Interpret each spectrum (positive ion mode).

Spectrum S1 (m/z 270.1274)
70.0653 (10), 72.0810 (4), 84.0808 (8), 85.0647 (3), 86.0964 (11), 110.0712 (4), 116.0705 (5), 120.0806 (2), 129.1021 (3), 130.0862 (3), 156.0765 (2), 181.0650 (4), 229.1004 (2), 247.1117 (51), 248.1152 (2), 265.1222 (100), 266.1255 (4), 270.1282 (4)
Fragments with one fitting formula: 86.0964 C5H12N+, 84.0808 C5H10N+, 70.0653 C4H8N+. RT = 2.2 min

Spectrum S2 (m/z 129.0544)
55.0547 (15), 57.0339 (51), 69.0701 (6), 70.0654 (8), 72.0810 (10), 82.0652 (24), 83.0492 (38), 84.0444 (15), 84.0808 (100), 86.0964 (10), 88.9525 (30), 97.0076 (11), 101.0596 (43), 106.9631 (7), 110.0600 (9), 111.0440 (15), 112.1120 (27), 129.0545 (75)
Losses from the precursor: H2O to 111.0440, CO to 101.0596, CH2O2 to 83.0492, C2H2O3 to 55.0547. Fragments with one fitting formula: 111.0440 C6H7O2+, 101.0596 C5H9O2+, 84.0444 C4H6NO+, 83.0492 C5H7O+, 69.0701 C5H9+, 57.0339 C3H5O+, 55.0547 C4H7+. RT = 2.2 min

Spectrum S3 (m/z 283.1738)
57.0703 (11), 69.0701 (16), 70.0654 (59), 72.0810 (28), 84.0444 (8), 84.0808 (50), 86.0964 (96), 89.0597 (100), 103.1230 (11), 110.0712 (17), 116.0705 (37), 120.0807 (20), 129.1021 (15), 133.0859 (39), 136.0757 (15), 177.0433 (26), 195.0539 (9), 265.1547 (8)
Fragments with one fitting formula: 133.0859 C6H13O3+, 129.1021 C6H13N2O+, 116.0705 C5H10NO2+, 103.1230 C5H15N2+, 89.0597 C4H9O2+, 86.0964 C5H12N+, 84.0808 C5H10N+, 84.0444 C4H6NO+, 72.0810 C4H10N+, 70.0654 C4H8N+, 69.0701 C5H9+, 57.0703 C4H9+. RT = 2.2 min

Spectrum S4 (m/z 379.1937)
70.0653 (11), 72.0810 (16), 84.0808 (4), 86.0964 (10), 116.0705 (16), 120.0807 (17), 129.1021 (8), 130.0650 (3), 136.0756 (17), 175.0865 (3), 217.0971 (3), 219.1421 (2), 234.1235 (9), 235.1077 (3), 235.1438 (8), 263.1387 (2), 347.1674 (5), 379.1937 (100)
Losses from the precursor: CH4O to 347.1674. Fragments with one fitting formula: 136.0756 C8H10NO+, 130.0650 C9H8N+, 129.1021 C6H13N2O+, 120.0807 C8H10N+, 116.0705 C5H10NO2+, 86.0964 C5H12N+, 84.0808 C5H10N+, 72.0810 C4H10N+, 70.0653 C4H8N+. RT = 2.3 min

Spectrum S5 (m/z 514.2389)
70.0653 (48, C4H8N+), 84.0808 (14, C5H10N+), 86.0964 (97, C5H12N+), 128.1069 (100, C7H14NO+), 136.0756 (34, C8H10NO+), 139.1228 (25, C8H15N2+), 165.0546 (16, C9H9O3+), 167.1178 (22, C9H15N2O+), 171.1127 (15, C8H15N2O2+), 182.0810 (53, C9H12NO3+), 185.1283 (27, C9H17N2O2+), 193.0968 (13, C10H13N2O2+), 195.1125 (43, C10H15N2O2+), 213.1232 (32, C10H17N2O3+), 215.1391 (45, C10H19N2O3+), 239.1024 (36, C11H15N2O4+), 301.0721 (31), 394.1967 (16, C19H28N3O6+ loss of C4H8O4)
Ion C23H36N3O10+, likely [M+H]+ of C23H35N3O10; structure open. RT = 2.3 min

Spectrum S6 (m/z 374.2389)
70.0653 (23), 72.0809 (21), 84.0444 (9), 84.0808 (44), 86.0964 (100), 87.0440 (55, C4H7O2+), 89.0596 (53, C4H9O2+), 116.0705 (28), 129.0657 (9), 129.1021 (52), 131.0701 (24, C6H11O3+), 132.1017 (22), 133.0858 (31, C6H13O3+), 175.0965 (8, C8H15O4+ loss of C7H21NO5), 196.1445 (11), 197.1283 (15), 215.1390 (15), 321.1805 (10)
Ion formula probably C15H36NO9+. This scan alone may not settle the call. RT = 2.3 min

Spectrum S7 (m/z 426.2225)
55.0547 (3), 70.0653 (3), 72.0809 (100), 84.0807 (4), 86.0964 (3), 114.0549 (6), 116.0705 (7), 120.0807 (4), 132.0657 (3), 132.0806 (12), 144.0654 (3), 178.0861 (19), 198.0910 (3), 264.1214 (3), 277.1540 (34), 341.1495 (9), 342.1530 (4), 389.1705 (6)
Ranked ion formulas (unconfirmed): C20H32N3O7+ (93% of fragment height). Fragments with one fitting formula: 132.0806 C9H10N+, 116.0705 C5H10NO2+, 114.0549 C5H8NO2+, 72.0809 C4H10N+. RT = 2.3 min

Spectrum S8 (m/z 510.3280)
70.0653 (39, C4H8N+), 72.0809 (16, C4H10N+), 86.0964 (2), 116.0705 (17, C5H10NO2+), 169.1334 (3), 171.1490 (14, C9H19N2O+), 197.1282 (4), 199.1438 (15, C10H19N2O2+), 213.1232 (100, C10H17N2O3+), 214.1265 (5), 312.1908 (3)
Likely CC(C)C(N)C(=O)NC(C(=O)NC(C(=O)N1CCCC1C(=O)N1CCCC1C(=O)O)C(C)C)C(C)C or a close isomer (C25H43N5O6, [M+H]+). RT = 2.3 min.
Possible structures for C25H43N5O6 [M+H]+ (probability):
- 0.79 CC(C)C(N)C(=O)NC(C(=O)NC(C(=O)N1CCCC1C(=O)N1CCCC1C(=O)O)C(C)C)C(C)C
- 0.21 not listed

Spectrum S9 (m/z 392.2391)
70.0653 (100, C4H8N+), 72.0810 (68, C4H10N+), 84.0808 (48, C5H10N+), 86.0964 (84, C5H12N+), 104.0527 (11), 116.0704 (83, C5H10NO2+), 120.0806 (21, C8H10N+), 129.1020 (75, C6H13N2O+), 130.0861 (52, C6H12NO2+), 136.0756 (50, C8H10NO+), 150.0913 (16, C9H12NO+), 214.1072 (10, C10H16NO4+ loss of C7H18N2O3), 232.1177 (34, C10H18NO5+ loss of C7H16N2O2), 234.1338 (11, C10H20NO5+ loss of C7H14N2O2), 243.1700 (24, C12H23N2O3+ loss of C5H11NO4), 249.1590 (27, C14H21N2O2+ loss of C3H13NO5), 279.1333 (38, C14H19N2O4+ loss of C3H15NO3), 309.1798 (46, C16H25N2O4+ loss of CH9NO3)
Ion formula probably C17H34N3O7+. Another ion of the same compound would help confirm this. RT = 2.3 min

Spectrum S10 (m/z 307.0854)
70.0653 (41, C4H8N+), 72.0809 (17, C4H10N+), 84.0808 (26, C5H10N+), 86.0964 (50), 98.0963 (12), 116.0705 (17, C5H10NO2+ loss of C8H5N3OS), 120.0443 (9, C7H6NO+ loss of C6H9N3O2S), 120.0806 (7, C8H10N+ loss of C5H5N3O3S), 123.0789 (13, C6H9N3+•), 124.0868 (38, C6H10N3+ loss of C7H5NO3S), 129.1020 (11), 136.0392 (11, C7H6NO2+ loss of C6H9N3OS), 148.0503 (11, C7H6N3O+ loss of C6H9NO2S), 171.1490 (13), 184.0061 (25, C7H6NO3S+ loss of C6H9N3), 204.0436 (40, C6H10N3O3S+ loss of C7H5N), 241.1080 (16, C13H13N4O+ loss of H2O2S), 307.0850 (100, precursor)
The ion is C13H15N4O3S+. RT = 2.3 min

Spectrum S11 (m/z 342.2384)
69.0701 (3), 70.0654 (25, C4H8N+), 72.0810 (6, C4H10N+), 84.0808 (12, C5H10N+), 86.0601 (5, C4H8NO+), 86.0964 (100, C5H12N+), 87.0441 (3), 89.0596 (3), 110.0712 (3), 116.0705 (76, C5H10NO2+), 128.1069 (8, C7H14NO+), 129.1020 (6, C6H13N2O+), 199.1439 (10, C10H19N2O2+ loss of C7H13NO2), 199.1803 (32, C11H23N2O+ loss of C6H9NO3), 211.1075 (3), 227.1402 (3), 227.1752 (11, C12H23N2O2+ loss of C5H9NO2), 229.1550 (3)
Tentatively Ile-Ile-Pro, CCC(C)C(N)C(=O)NC(C(=O)N1CCCC1C(=O)O)C(C)CC or a related isomer (C17H31N3O4, [M+H]+). Likely class: Carboxylic acids and derivatives. RT = 2.3 min.
Possible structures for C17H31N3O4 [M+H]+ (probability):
- 0.25 Ile-Ile-Pro, CCC(C)C(N)C(=O)NC(C(=O)N1CCCC1C(=O)O)C(C)CC
- 0.08 Ile-Leu-Pro, CCC(C)C(N)C(=O)NC(CC(C)C)C(=O)N1CCCC1C(=O)O
- 0.05 Leu-Ile-Pro, CCC(C)C(NC(=O)C(N)CC(C)C)C(=O)N1CCCC1C(=O)O
- 0.05 Leu-Leu-Pro, CC(C)CC(N)C(=O)NC(CC(C)C)C(=O)N1CCCC1C(=O)O
- 0.57 not listed

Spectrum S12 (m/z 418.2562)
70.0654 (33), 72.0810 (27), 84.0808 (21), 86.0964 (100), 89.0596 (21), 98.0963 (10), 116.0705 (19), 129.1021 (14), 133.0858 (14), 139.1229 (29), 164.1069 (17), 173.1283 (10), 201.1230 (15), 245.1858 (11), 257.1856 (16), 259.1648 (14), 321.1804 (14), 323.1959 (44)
Fragments with one fitting formula: 173.1283 C8H17N2O2+, 164.1069 C10H14NO+, 139.1229 C8H15N2+, 133.0858 C6H13O3+, 129.1021 C6H13N2O+, 116.0705 C5H10NO2+, 98.0963 C6H12N+, 89.0596 C4H9O2+, 86.0964 C5H12N+, 84.0808 C5H10N+, 72.0810 C4H10N+, 70.0654 C4H8N+. RT = 2.3 min

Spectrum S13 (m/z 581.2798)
70.0653 (72, C4H8N+), 72.0810 (39, C4H10N+), 84.0809 (38, C5H10N+), 86.0964 (99, C5H12N+), 110.0713 (23, C5H8N3+), 116.0706 (52, C5H10NO2+), 120.0807 (44, C8H10N+), 129.1021 (23, C6H13N2O+), 136.0756 (36, C8H10NO+), 138.0527 (24, C5H9NNaO2+), 144.1019 (25, C7H14NO2+), 213.1233 (51, C10H17N2O3+), 235.1036 (14, C7H15N4O5+), 322.1739 (20, C14H25N3NaO4+), 364.1848 (15), 419.2260 (34, C19H32N4NaO5+ loss of C6H10O5), 461.2378 (47), 581.2794 (100, precursor)
Ion formula probably C25H42N4NaO10+. This scan alone may not settle the call. RT = 2.3 min

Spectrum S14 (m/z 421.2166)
70.0653 (21, C4H8N+), 72.0809 (16, C4H10N+), 84.0808 (9, C5H10N+), 86.0964 (48, C5H12N+), 88.0392 (9, C3H6NO2+), 98.0963 (23, C6H12N+), 114.0912 (16, C6H12NO+), 116.0705 (8, C5H10NO2+), 136.0756 (10, C8H10NO+), 144.1018 (82, C7H14NO2+), 201.1230 (7, C9H17N2O3+), 213.1232 (7, C10H17N2O3+), 227.1755 (10, C12H23N2O2+ loss of C6H10O7), 244.1175 (21, C11H18NO5+ loss of C7H15NO4), 257.1855 (12, C13H25N2O3+ loss of C5H8O6), 262.1280 (100, C11H20NO6+ loss of C7H13NO3), 263.1360 (10), 421.2176 (10, precursor)
Ion C18H33N2O9+, likely [M+H]+ of C18H32N2O9; structure open. Likely class: Carboxylic acids and derivatives. This scan alone may not settle the call. RT = 2.3 min

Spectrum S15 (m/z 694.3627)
70.0654 (35, C4H8N+), 72.0810 (18, C4H10N+), 84.0808 (66, C5H10N+), 86.0964 (28, C5H12N+), 116.0705 (17, C5H10NO2+), 120.0807 (13, C8H10N+), 129.1021 (14, C6H13N2O+), 136.0757 (11, C8H10NO+), 138.0522 (11, C5H9NNaO2+), 213.1230 (15, C10H17N2O3+), 289.1653 (11), 307.1754 (20), 325.1866 (100), 435.2602 (11), 501.2688 (16), 532.3096 (30, C25H43N5NaO6+ loss of C6H10O5), 574.3210 (30), 694.3629 (74, precursor)
Ion C31H53N5NaO11+, likely [M+Na]+ of C31H53N5O11; structure open. RT = 2.3 min

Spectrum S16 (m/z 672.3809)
70.0653 (29, C4H8N+), 72.0810 (3), 116.0705 (13, C5H10NO2+), 180.1016 (3), 197.1283 (4), 198.1122 (6, C10H16NO3+), 213.1232 (100, C10H17N2O3+), 214.1267 (4), 216.1229 (11, C10H18NO4+), 234.1332 (3), 249.1594 (5, C14H21N2O2+), 277.1540 (3), 279.1696 (8, C15H23N2O3+), 297.1799 (10, C15H25N2O4+), 307.1641 (5, C16H23N2O4+), 312.1908 (4, C15H26N3O4+), 325.1750 (6, C16H25N2O5+), 406.2333 (4, C21H32N3O5+)
Ion C31H54N5O11+, likely [M+H]+ of C31H53N5O11; structure open. Another ion of the same compound would help confirm this. RT = 2.3 min

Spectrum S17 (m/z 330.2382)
70.0653 (18, C4H8N+), 72.0810 (87, C4H10N+), 84.0808 (12, C5H10N+), 86.0964 (100, C5H12N+), 87.0996 (4), 116.0705 (17, C5H10NO2+), 120.0806 (11, C8H10N+), 129.1020 (5, C6H13N2O+), 136.0756 (30, C8H10NO+ loss of C8H22N2O3), 137.0791 (6), 171.1490 (24, C9H19N2O+ loss of C7H13NO3), 185.1647 (58, C10H21N2O+ loss of C6H11NO3), 186.1681 (5), 199.1438 (9, C10H19N2O2+ loss of C6H13NO2), 213.1257 (4), 213.1595 (21, C11H21N2O2+ loss of C5H11NO2), 217.1546 (5, C10H21N2O3+ loss of C6H11NO), 231.1702 (7, C11H23N2O3+ loss of C5H9NO)
Ion C16H32N3O4+, likely [M+H]+ of C16H31N3O4; structure open. RT = 2.3 min.
Possible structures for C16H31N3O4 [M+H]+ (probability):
- 0.11 Leu-Val-Val, CC(C)CC(N)C(=O)NC(C(=O)NC(C(=O)O)C(C)C)C(C)C
- 0.05 Ile-Val-Val, CCC(C)C(N)C(=O)NC(C(=O)NC(C(=O)O)C(C)C)C(C)C
- 0.05 Val-Ile-Val, CCC(C)C(NC(=O)C(N)C(C)C)C(=O)NC(C(=O)O)C(C)C
- 0.03 Val-Leu-Val, CC(C)CC(NC(=O)C(N)C(C)C)C(=O)NC(C(=O)O)C(C)C
- 0.76 not listed

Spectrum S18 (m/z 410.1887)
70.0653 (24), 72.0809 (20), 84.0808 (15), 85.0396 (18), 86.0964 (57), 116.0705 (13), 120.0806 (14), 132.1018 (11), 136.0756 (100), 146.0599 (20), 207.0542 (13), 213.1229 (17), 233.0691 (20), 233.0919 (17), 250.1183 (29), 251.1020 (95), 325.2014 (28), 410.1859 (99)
Fragments with one fitting formula: 136.0756 C8H10NO+, 132.1018 C6H14NO2+, 120.0806 C8H10N+, 116.0705 C5H10NO2+, 86.0964 C5H12N+, 85.0396 C3H5N2O+, 84.0808 C5H10N+, 72.0809 C4H10N+, 70.0653 C4H8N+. RT = 2.3 min

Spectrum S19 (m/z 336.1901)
70.0654 (42, C4H8N+), 72.0810 (40, C4H10N+), 84.0808 (16, C5H10N+), 86.0964 (34, C5H12N+), 98.0964 (5, C6H12N+), 110.0711 (4, C5H8N3+), 116.0705 (17, C5H10NO2+), 120.0807 (100, C8H10N+), 129.1021 (8, C6H13N2O+), 136.0758 (4, C8H10NO+), 143.1178 (26, C7H15N2O+ loss of C10H11NO3), 144.1019 (18, C7H14NO2+ loss of C10H12N2O2), 166.0861 (11, C9H12NO2+ loss of C8H14N2O2), 171.1127 (12, C8H15N2O2+ loss of C9H11NO2), 181.0969 (10, C9H13N2O2+ loss of C8H13NO2), 191.1177 (53, C11H15N2O+ loss of C6H11NO3), 219.1128 (11, C12H15N2O2+ loss of C5H11NO2), 265.1546 (5, C14H21N2O3+ loss of C3H5NO)
Tentatively Ala-Phe-Val, CC(N)C(=O)NC(Cc1ccccc1)C(=O)NC(C(=O)O)C(C)C or a related isomer (C17H25N3O4, [M+H]+). RT = 2.4 min

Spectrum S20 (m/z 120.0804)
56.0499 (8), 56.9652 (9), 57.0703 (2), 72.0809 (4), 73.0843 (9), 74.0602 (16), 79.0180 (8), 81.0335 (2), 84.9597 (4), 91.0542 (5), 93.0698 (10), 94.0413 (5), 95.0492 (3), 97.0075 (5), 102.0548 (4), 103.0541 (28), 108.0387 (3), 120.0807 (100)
The ion is C8H10N+. RT = 2.4 min

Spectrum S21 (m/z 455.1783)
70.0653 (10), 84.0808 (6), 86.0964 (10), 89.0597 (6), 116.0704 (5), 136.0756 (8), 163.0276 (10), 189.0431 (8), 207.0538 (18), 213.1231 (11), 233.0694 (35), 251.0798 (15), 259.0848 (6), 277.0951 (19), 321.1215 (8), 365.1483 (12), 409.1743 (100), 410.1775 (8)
Likely metal adduct ion. RT = 2.4 min

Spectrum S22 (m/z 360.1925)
70.0654 (92, C4H8N+), 72.0810 (17, C4H10N+), 84.0808 (24, C5H10N+), 86.0964 (100, C5H12N+), 104.0527 (8), 116.0705 (27, C5H10NO2+), 120.0807 (22, C8H10N+), 129.1021 (15, C6H13N2O+), 132.1018 (11, C6H14NO2+), 183.1125 (8, C9H15N2O2+ loss of C10H11NO2), 199.1803 (8), 200.1394 (22, C9H18N3O2+ loss of C10H8O2), 201.1238 (11, C9H17N2O3+ loss of C10H9NO), 205.0909 (7), 213.1232 (26, C10H17N2O3+ loss of C9H9NO), 217.1338 (20, C13H17N2O+ loss of C6H9NO3), 229.1546 (17, C11H21N2O3+ loss of C8H5NO), 245.1283 (13, C14H17N2O2+ loss of C5H9NO2)
Tentatively Phe-Pro-Pro, NC(Cc1ccccc1)C(=O)N1CCCC1C(=O)N1CCCC1C(=O)O or a related isomer (C19H25N3O4, [M+H]+). RT = 2.4 min.
Possible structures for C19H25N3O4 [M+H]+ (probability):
- 0.69 Phe-Pro-Pro, NC(Cc1ccccc1)C(=O)N1CCCC1C(=O)N1CCCC1C(=O)O
- 0.31 not listed

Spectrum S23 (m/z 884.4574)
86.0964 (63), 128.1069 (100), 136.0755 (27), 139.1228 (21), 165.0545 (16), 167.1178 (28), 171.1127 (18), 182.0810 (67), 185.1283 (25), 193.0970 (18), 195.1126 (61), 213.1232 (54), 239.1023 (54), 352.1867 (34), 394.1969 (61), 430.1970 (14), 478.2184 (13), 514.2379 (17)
Fragments with one fitting formula: 171.1127 C8H15N2O2+, 167.1178 C9H15N2O+, 139.1228 C8H15N2+, 136.0755 C8H10NO+, 128.1069 C7H14NO+, 86.0964 C5H12N+. RT = 2.4 min

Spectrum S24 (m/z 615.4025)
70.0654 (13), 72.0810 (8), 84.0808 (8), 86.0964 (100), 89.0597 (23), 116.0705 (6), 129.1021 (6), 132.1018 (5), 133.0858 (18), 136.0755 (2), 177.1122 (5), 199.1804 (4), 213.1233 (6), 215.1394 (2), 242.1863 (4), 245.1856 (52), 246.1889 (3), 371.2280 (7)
Ranked ion formulas (unconfirmed): C32H59N2O7S+ (100% of fragment height). Fragments with one fitting formula: 133.0858 C6H13O3+, 132.1018 C6H14NO2+, 129.1021 C6H13N2O+, 116.0705 C5H10NO2+, 89.0597 C4H9O2+, 86.0964 C5H12N+, 84.0808 C5H10N+, 72.0810 C4H10N+, 70.0654 C4H8N+. RT = 2.4 min

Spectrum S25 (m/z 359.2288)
69.0700 (4, C5H9+), 70.0653 (18, C4H8N+), 72.0809 (7, C4H10N+), 84.0807 (8, C5H10N+), 86.0964 (100, C5H12N+), 87.0552 (5, C3H7N2O+), 116.0704 (8, C5H10NO2+), 120.0806 (4, C8H10N+), 129.1020 (6, C6H13N2O+), 132.1017 (10, C6H14NO2+), 141.1020 (16, C7H13N2O+), 155.1176 (25, C8H15N2O+), 183.1126 (20, C9H15N2O2+ loss of C7H16N2O3), 200.1391 (100, C9H18N3O2+ loss of C7H13NO3), 201.1422 (4), 213.1231 (4, C10H17N2O3+ loss of C6H14N2O2), 228.1341 (15, C10H18N3O3+ loss of C6H13NO2), 229.1548 (5, C11H21N2O3+ loss of C5H10N2O2)
Tentatively Asn-Leu-Ile, CCC(C)C(NC(=O)C(CC(C)C)NC(=O)C(N)CC(N)=O)C(=O)O or a related isomer (C16H30N4O5, [M+H]+). RT = 2.4 min

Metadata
Species: Homo sapiens
Mass spectrometer: Q Exactive
Study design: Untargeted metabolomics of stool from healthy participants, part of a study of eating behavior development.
Material: stool
Clinical group: healthy
Method: C18 RP-UHPLC, Q Exactive, positive mode
Extract: ethanol-water (9:1)
Data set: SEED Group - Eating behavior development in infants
